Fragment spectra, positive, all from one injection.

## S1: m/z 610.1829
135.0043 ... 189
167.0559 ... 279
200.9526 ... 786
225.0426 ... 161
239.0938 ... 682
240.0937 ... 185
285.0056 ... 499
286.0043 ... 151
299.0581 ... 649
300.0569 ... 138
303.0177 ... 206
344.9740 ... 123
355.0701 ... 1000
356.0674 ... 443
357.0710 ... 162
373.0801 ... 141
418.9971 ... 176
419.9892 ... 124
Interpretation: Reads as siloxane background ion. Observed at 584 s.

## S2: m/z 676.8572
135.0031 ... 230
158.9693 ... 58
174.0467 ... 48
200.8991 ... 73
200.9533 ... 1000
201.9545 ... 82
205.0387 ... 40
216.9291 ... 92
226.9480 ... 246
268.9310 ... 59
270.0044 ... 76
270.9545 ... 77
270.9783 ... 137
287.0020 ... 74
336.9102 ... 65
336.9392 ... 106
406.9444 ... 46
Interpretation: Reads as inorganic or metal-containing ion. A better scan would help confirm this. Observed at 586 s.

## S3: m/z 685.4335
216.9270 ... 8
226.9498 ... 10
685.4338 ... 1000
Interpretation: The ion is C42H63NaO4P+. This ion alone may not settle the call. Observed at 587 s.

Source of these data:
Source given for the study: animalia
Acquired on: maXis
Preparation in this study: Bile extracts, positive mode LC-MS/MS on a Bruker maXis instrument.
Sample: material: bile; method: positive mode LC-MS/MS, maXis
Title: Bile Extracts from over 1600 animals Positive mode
Tags: Bile Acids, Animals, Bile Salts
Accession: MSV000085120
